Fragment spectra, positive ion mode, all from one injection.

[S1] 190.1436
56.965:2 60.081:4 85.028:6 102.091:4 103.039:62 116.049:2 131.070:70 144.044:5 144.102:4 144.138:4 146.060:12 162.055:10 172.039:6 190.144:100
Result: [M]+ of C9H20NO3; best candidate, uncertain: [(2R)-4-ethoxy-2-hydroxy-4-oxobutyl]-trimethylazanium, CCOC(=O)CC(O)C[N+](C)(C)C. Confidence 0.69. tR 0.6 min.
Fragment ions: 60.081 C3H10N+; 85.028 C4H5O2+; 102.091 C5H12NO+; 103.039 C4H7O3+; 131.070 C6H11O3+; 144.102 C7H14NO2+; 144.138 C8H18NO+; 190.144 C9H20NO3+ precursor
Candidates for C9H20NO3 [M]+, with the chance of each: [(2R)-4-ethoxy-2-hydroxy-4-oxobutyl]-trimethylazanium, CCOC(=O)CC(O)C[N+](C)(C)C: 69%; other: 31%

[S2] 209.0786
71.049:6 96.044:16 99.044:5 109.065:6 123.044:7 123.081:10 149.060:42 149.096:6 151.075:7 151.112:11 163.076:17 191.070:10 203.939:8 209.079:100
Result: Best ion formula, uncertain: C9H14NaO4+. A better scan would help confirm this. Confidence 0.73. tR 0.9 min.
Fragment ions: 71.049 C4H7O+; 99.044 C5H7O2+; 109.065 C7H9O+; 123.044 C7H7O2+; 123.081 C8H11O+; 149.060 C9H9O2+; 151.075 C9H11O2+; 209.079 C9H14NaO4+ precursor

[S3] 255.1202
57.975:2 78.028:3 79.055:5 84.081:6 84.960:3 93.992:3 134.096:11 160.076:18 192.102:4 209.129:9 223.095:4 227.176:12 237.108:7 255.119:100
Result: Precursor loses CH4O to 223.095. Small ions: 134.096 C9H12N+, 84.081 C5H10N+, 79.055 C6H7+. Often a marker: 84.081 (lysine or pipecolate immonium); isomers are possible. Formula: undetermined. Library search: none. tR 0.9 min.

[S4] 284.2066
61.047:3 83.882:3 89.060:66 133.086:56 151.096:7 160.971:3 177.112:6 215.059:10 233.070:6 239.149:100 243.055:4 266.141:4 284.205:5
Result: [M+NH4]+ of C12H26O6; best candidate, uncertain: 3,6,9,12,15-Pentaoxaheptadecan-1-ol, CCOCCOCCOCCOCCOCCO. Confidence 0.53. tR 0.9 min.
Fragment ions: 89.060 C4H9O2+; 133.086 C6H13O3+; 151.096 C6H15O4+; 239.149 C10H23O6+; 284.205 C12H30NO6+ precursor
Candidates for C12H26O6 [M+NH4]+, with the chance of each: 3,6,9,12,15-Pentaoxaheptadecan-1-ol, CCOCCOCCOCCOCCOCCO: 53%; other: 47%

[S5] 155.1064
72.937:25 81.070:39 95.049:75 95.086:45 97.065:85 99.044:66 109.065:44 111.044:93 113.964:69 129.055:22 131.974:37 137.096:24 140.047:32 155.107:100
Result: Ion C9H15O2+, likely [M+H]+ of C9H14O2; structure open. Confidence 0.84. tR 1.0 min.
Fragment ions: 81.070 C6H9+; 95.049 C6H7O+; 95.086 C7H11+; 97.065 C6H9O+; 99.044 C5H7O2+; 109.065 C7H9O+; 111.044 C6H7O2+; 137.096 C9H13O+; 155.107 C9H15O2+ precursor

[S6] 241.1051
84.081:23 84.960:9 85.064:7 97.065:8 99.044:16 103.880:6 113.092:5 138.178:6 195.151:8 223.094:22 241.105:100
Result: Precursor loses H2O to 223.094. Small ions: 99.044 C5H7O2+, 97.065 C6H9O+, 85.064 C5H9O+, 84.081 C5H10N+. Often a marker: 84.081 (lysine or pipecolate immonium); isomers are possible. Formula: undetermined. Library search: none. tR 1.1 min.

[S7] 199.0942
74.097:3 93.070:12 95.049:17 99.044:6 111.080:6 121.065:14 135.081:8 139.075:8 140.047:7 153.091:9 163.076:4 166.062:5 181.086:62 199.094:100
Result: Ion formula C8H16NaO4+; adduct and structure open. Another ion of the same compound would help confirm this. tR 1.2 min.

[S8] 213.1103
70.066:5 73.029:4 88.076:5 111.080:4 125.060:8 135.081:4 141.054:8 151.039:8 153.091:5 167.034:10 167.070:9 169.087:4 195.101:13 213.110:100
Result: Precursor loses H2O to 195.101. Small ions: 141.054 C7H9O3+, 125.060 C7H9O2+, 111.080 C7H11O+, 88.076 C4H10NO+, 73.029 C3H5O2+, 70.066 C4H8N+. Often a marker: 70.066 (proline immonium); isomers are possible. Formula: undetermined. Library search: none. tR 1.2 min.

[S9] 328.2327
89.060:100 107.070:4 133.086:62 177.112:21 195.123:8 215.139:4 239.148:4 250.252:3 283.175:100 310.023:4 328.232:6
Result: [M+NH4]+ of C14H30O7; best candidate, uncertain: CCOCCOCCOCCOCCOCCOCCO. Confidence 0.63. tR 1.2 min.
Fragment ions: 89.060 C4H9O2+; 133.086 C6H13O3+; 177.112 C8H17O4+; 195.123 C8H19O5+; 283.175 C12H27O7+; 328.232 C14H34NO7+ precursor
Candidates for C14H30O7 [M+NH4]+, with the chance of each: CCOCCOCCOCCOCCOCCOCCO: 63%; other: 37%

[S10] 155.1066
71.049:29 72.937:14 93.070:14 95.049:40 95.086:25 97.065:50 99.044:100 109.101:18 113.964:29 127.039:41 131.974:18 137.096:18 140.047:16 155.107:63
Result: Ion C9H15O2+, likely [M+H]+ of C9H14O2; structure open. Confidence 0.83. tR 1.3 min.
Fragment ions: 71.049 C4H7O+; 93.070 C7H9+; 95.049 C6H7O+; 95.086 C7H11+; 97.065 C6H9O+; 99.044 C5H7O2+; 109.101 C8H13+; 137.096 C9H13O+; 155.107 C9H15O2+ precursor

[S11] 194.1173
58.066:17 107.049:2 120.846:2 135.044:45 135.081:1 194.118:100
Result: Ion C11H16NO2+, likely [M]+ of C11H16NO2; structure open. Confidence 0.88. tR 1.4 min.
Fragment ions: 58.066 C3H8N+; 107.049 C7H7O+; 135.044 C8H7O2+; 194.118 C11H16NO2+ precursor
Candidates for C11H16NO2 [M]+, with the chance of each: (4-carboxyphenyl)methyl-trimethylazanium, C[N+](C)(C)Cc1ccc(C(=O)O)cc1: 51%; (3-carboxyphenyl)methyl-trimethylazanium, C[N+](C)(C)Cc1cccc(C(=O)O)c1: 6%; other: 43%

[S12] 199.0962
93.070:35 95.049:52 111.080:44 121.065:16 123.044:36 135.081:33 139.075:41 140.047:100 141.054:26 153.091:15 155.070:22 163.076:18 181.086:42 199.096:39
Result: Best ion formula, uncertain: C10H15O4+. The call may need more than this one scan. Confidence 0.61. tR 1.4 min.
Fragment ions: 93.070 C7H9+; 95.049 C6H7O+; 111.080 C7H11O+; 121.065 C8H9O+; 123.044 C7H7O2+; 135.081 C9H11O+; 139.075 C8H11O2+; 140.047 C7H8O3+•; 141.054 C7H9O3+; 153.091 C9H13O2+; 155.070 C8H11O3+; 163.076 C10H11O2+; 181.086 C10H13O3+; 199.096 C10H15O4+ precursor

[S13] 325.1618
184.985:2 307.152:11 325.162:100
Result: Ion C15H26NaO6+, likely [M+Na]+ of C15H26O6; structure open. A better scan would help confirm this. Confidence 0.87. tR 1.6 min.
Fragment ions: 307.152 C15H24NaO5+; 325.162 C15H26NaO6+ precursor

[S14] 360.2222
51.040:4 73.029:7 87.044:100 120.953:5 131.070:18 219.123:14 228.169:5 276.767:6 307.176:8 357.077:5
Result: Small ions: 131.070 C6H11O3+, 87.044 C4H7O2+, 73.029 C3H5O2+. Formula: undetermined. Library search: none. tR 1.7 min.

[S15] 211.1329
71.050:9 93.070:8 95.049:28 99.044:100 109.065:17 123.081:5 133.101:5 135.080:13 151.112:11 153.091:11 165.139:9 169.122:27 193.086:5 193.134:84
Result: Ion C12H19O3+, likely [M+H]+ of C12H18O3; structure open. Confidence 0.85. tR 1.7 min.
Fragment ions: 71.050 C4H7O+; 93.070 C7H9+; 95.049 C6H7O+; 99.044 C5H7O2+; 109.065 C7H9O+; 123.081 C8H11O+; 133.101 C10H13+; 135.080 C9H11O+; 151.112 C10H15O+; 153.091 C9H13O2+; 169.122 C10H17O2+

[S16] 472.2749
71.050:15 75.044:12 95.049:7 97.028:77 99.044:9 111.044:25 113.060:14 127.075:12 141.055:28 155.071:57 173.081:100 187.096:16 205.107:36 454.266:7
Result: [M+NH4]+ of C20H38O11; a weak lead is COCC1OC(OC2C(OC)OC(COC)C(OC)C2OC)C(OC)C(OC)C1OC or something close to it. Likely class: Organooxygen compounds. Confidence 0.51. tR 1.7 min.
Fragment ions: 71.050 C4H7O+; 75.044 C3H7O2+; 95.049 C6H7O+; 97.028 C5H5O2+; 99.044 C5H7O2+; 111.044 C6H7O2+; 113.060 C6H9O2+; 127.075 C7H11O2+; 141.055 C7H9O3+; 155.071 C8H11O3+; 173.081 C8H13O4+; 187.096 C9H15O4+; 205.107 C9H17O5+; 454.266 C20H40NO10+
Candidates for C20H38O11 [M+NH4]+, with the chance of each: COCC1OC(OC2(COC)OC(COC)C(OC)C2OC)C(OC)C(OC)C1OC: 9%; Methyl cellulose, COCC1OC(OC2C(COC)OC(OC)C(OC)C2OC)C(OC)C(OC)C1OC: 9%; COCC1OC(OC2C(OC)OC(COC)C(OC)C2OC)C(OC)C(OC)C1OC: 4%; COCC1OC(OCC2OC(COC)(OC)C(OC)C2OC)C(OC)C(OC)C1OC: 3%; other: 75%

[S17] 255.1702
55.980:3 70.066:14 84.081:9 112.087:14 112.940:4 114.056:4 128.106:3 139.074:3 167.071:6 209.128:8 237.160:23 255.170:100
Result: Best ion formula, uncertain: C13H23N2O3+. A better scan would help confirm this. Confidence 0.69. tR 1.8 min.
Fragment ions: 70.066 C4H8N+; 84.081 C5H10N+; 139.074 C8H11O2+; 167.071 C9H11O3+; 209.128 C11H17N2O2+; 237.160 C13H21N2O2+; 255.170 C13H23N2O3+ precursor

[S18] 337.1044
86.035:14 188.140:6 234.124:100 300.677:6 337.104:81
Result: Best ion formula, uncertain: C18H18NaO5+. tR 1.9 min.

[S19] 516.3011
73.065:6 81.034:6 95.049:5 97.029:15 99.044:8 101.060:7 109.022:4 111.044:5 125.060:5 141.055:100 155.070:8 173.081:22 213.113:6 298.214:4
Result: Small ions: 141.055 C7H9O3+, 101.060 C5H9O2+, 99.044 C5H7O2+, 97.029 C5H5O2+, 81.034 C5H5O+, 73.065 C4H9O+. Formula: undetermined. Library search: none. tR 2.2 min.

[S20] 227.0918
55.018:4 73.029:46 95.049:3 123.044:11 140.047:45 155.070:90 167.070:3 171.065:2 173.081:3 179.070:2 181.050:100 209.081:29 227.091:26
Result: [M+H]+ of C11H14O5, probably COc1cc(C(=O)CCO)cc(OC)c1O. Confidence 0.73. tR 2.2 min.
Fragment ions: 55.018 C3H3O+; 73.029 C3H5O2+; 123.044 C7H7O2+; 140.047 C7H8O3+•; 155.070 C8H11O3+ (piece *c1cc(OC)c(O)c(OC)c1); 181.050 C9H9O4+; 209.081 C11H13O4+; 227.091 C11H15O5+ precursor
Candidates for C11H14O5 [M+H]+, with the chance of each: COc1cc(C(=O)CCO)cc(OC)c1O: 73%; other: 27%

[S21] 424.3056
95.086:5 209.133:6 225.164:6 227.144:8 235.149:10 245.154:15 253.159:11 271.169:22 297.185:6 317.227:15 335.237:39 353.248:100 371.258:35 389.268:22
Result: [M+NH4]+ of C24H38O5; best candidate, uncertain: 7-Ketodeoxycholic acid, CC(CCC(=O)O)C1CCC2C3C(=O)CC4CC(O)CCC4(C)C3CC(O)C12C. Confidence 0.66. tR 4.0 min.
Fragment ions: 95.086 C7H11+; 209.133 C16H17+; 225.164 C17H21+; 227.144 C16H19O+; 335.237 C24H31O+; 353.248 C24H33O2+; 371.258 C24H35O3+; 389.268 C24H37O4+
Candidates for C24H38O5 [M+NH4]+, with the chance of each: 7-Ketodeoxycholic acid, CC(CCC(=O)O)C1CCC2C3C(=O)CC4CC(O)CCC4(C)C3CC(O)C12C: 66%; other: 34%

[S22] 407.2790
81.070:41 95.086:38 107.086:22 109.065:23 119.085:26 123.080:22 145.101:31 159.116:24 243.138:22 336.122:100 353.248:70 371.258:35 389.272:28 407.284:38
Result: Ion C24H39O5+, likely [M+H]+ of C24H38O5; structure open. Likely class: Steroids and steroid derivatives. Confidence 0.86. tR 4.1 min.
Fragment ions: 81.070 C6H9+; 95.086 C7H11+; 107.086 C8H11+; 109.065 C7H9O+; 119.085 C9H11+; 123.080 C8H11O+; 145.101 C11H13+; 159.116 C12H15+; 353.248 C24H33O2+; 371.258 C24H35O3+
Candidates for C24H38O5 [M+H]+, with the chance of each: 3-alpha-7-beta-12-keto, CC(CCC(=O)O)C1CCC2C3C(O)CC4CC(O)CCC4(C)C3CC(=O)C12C: 30%; 3alpha,9alpha-Dihydroxy-11-oxo-5beta-cholan-24-oic Acid, CC(CCC(=O)O)C1CCC2C3CCC4CC(O)CCC4(C)C3(O)C(=O)CC12C: 10%; CC(CCC(=O)O)C1CCC2C3C(=O)C(O)C4CC(O)CCC4(C)C3CCC12C: 6%; CC(CCC(=O)O)C1CCC2C3C(O)CC4CC(O)CCC4(C)C3C(=O)CC12C: 5%; CC(CCC(=O)O)C1CCC2C(CC=O)C(C3(C)CCC(O)CC3=O)CCC12C: 3%; other: 46%

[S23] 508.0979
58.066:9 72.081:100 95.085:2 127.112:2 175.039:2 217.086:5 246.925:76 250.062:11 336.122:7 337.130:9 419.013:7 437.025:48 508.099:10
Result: Small ions: 72.081 C4H10N+, 58.066 C3H8N+. Formula: undetermined. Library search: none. tR 4.1 min.

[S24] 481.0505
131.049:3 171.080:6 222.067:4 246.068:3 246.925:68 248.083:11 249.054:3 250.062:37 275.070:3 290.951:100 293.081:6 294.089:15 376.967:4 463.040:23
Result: Precursor loses H2O to 463.040. Tentative formulas, best first: C19H19ClNaO11+ (score 0.09, explains 98%). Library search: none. tR 4.6 min.

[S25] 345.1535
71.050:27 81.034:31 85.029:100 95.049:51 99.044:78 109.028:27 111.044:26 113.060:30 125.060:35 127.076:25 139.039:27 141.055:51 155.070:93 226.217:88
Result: Small ions: 155.070 C8H11O3+, 141.055 C7H9O3+, 139.039 C7H7O3+, 127.076 C7H11O2+, 125.060 C7H9O2+, 113.060 C6H9O2+, 111.044 C6H7O2+, 109.028 C6H5O2+, 99.044 C5H7O2+, 95.049 C6H7O+, 85.029 C4H5O2+, 81.034 C5H5O+, 71.050 C4H7O+. Formula: undetermined. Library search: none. tR 4.6 min.

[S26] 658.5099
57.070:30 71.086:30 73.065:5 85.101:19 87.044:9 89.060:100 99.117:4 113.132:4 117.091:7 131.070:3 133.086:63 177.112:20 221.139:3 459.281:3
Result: [M+NH4]+ of C33H68O11; a weak lead is C13-Alcohol-10-ethoxylate, CCCCCCCCCCCCCOCCOCCOCCOCCOCCOCCOCCOCCOCCOCCO or something close to it. Likely class: Organooxygen compounds. Confidence 0.53. tR 6.0 min.
Fragment ions: 57.070 C4H9+; 71.086 C5H11+; 73.065 C4H9O+; 85.101 C6H13+; 87.044 C4H7O2+; 89.060 C4H9O2+; 99.117 C7H15+; 117.091 C6H13O2+; 133.086 C6H13O3+; 177.112 C8H17O4+
Candidates for C33H68O11 [M+NH4]+, with the chance of each: C13-Alcohol-10-ethoxylate, CCCCCCCCCCCCCOCCOCCOCCOCCOCCOCCOCCOCCOCCOCCO: 38%; CC(C)CCCCCCCCCCOCCOCCOCCOCCOCCOCCOCCOCCOCCOCCO: 4%; other: 58%

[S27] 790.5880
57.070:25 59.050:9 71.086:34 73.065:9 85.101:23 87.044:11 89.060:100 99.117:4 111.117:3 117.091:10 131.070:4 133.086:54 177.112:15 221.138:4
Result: Ion C39H84NO14+, likely [M+NH4]+ of C39H80O14; structure open. Likely class: Organooxygen compounds. Confidence 0.89. tR 6.0 min.
Fragment ions: 57.070 C4H9+; 59.050 C3H7O+; 71.086 C5H11+; 73.065 C4H9O+; 85.101 C6H13+; 87.044 C4H7O2+; 89.060 C4H9O2+; 99.117 C7H15+; 117.091 C6H13O2+; 131.070 C6H11O3+; 133.086 C6H13O3+; 177.112 C8H17O4+
Candidates for C39H80O14 [M+NH4]+, with the chance of each: CCCCCCCCCCCCCOCCOCCOCCOCCOCCOCCOCCOCCOCCOCCOCCOCCOCCO: 26%; CC(C)CCCCCCCCCCOCCOCCOCCOCCOCCOCCOCCOCCOCCOCCOCCOCCOCCO: 5%; other: 69%

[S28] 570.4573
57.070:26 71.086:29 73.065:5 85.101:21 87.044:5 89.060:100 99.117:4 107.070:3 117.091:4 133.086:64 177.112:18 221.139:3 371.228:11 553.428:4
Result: [M+NH4]+ of C29H60O9; a weak lead is CCCCCCCCCCCCCOCCOCCOCCOCCOCCOCCOCCOCCO or something close to it. Confidence 0.52. tR 6.0 min.
Fragment ions: 57.070 C4H9+; 71.086 C5H11+; 73.065 C4H9O+; 85.101 C6H13+; 87.044 C4H7O2+; 89.060 C4H9O2+; 117.091 C6H13O2+; 133.086 C6H13O3+; 177.112 C8H17O4+; 371.228 C16H35O9+
Candidates for C29H60O9 [M+NH4]+, with the chance of each: CCCCCCCCCCCCCOCCOCCOCCOCCOCCOCCOCCOCCO: 41%; CC(C)CCCCCCCCCCOCCOCCOCCOCCOCCOCCOCCOCCO: 10%; other: 49%

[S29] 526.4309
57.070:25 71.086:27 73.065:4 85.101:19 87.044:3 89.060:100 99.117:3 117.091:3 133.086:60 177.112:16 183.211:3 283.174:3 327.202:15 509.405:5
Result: [M+NH4]+ of C27H56O8; a weak lead is CCCCCCCCCCCCCOCCOCCOCCOCCOCCOCCOCCO or something close to it. Likely class: Organooxygen compounds. Confidence 0.69. tR 6.0 min.
Fragment ions: 57.070 C4H9+; 71.086 C5H11+; 85.101 C6H13+; 327.202 C14H31O8+; 509.405 C27H57O8+
Candidates for C27H56O8 [M+NH4]+, with the chance of each: CCCCCCCCCCCCCOCCOCCOCCOCCOCCOCCOCCO: 69%; CC(C)CCCCCCCCCCOCCOCCOCCOCCOCCOCCOCCO: 4%; other: 27%

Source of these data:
Organism or sample type: Homo sapiens
MS platform: Q Exactive
Sample metadata: extract: ethanol-water (9:1); clinical group: Staphylococcus aureus device infection; material: feces swab; treatment: bacteriophage therapy with antibiotics; method: C18 reverse phase, positive ESI, Q Exactive; time: day 20
Dataset: Bacteriophage
MassIVE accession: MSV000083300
